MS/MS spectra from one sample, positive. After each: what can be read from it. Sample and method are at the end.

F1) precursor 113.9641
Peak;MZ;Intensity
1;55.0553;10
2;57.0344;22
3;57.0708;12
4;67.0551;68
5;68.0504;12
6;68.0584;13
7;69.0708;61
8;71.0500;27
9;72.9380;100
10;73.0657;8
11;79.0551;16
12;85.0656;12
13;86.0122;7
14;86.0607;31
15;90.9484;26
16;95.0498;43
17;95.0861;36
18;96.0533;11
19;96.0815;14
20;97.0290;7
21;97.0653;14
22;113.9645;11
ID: Reads as iron adduct ion (FeC2H4NO+). A better scan would help confirm this. Eluted at 287 s.

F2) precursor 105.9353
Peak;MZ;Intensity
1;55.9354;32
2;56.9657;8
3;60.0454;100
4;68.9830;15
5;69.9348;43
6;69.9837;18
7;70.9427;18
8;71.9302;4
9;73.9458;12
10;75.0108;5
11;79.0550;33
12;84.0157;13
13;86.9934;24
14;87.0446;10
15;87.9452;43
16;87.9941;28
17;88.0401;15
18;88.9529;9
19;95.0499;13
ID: No confident formula. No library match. Eluted at 287 s.

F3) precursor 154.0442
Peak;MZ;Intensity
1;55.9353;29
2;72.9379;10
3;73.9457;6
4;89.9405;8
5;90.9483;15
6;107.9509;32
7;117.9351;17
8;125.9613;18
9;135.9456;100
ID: Likely inorganic or metal-containing ion. Eluted at 287 s.

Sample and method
Source: Mus musculus
Instrument: Q-Exactive
Study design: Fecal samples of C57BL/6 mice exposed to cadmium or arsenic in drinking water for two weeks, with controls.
Method: nanoLC Q-Exactive positive DDA
Medium: drinking water
Material: feces
Strain: C57BL/6
Time: 2 weeks exposure
Dataset: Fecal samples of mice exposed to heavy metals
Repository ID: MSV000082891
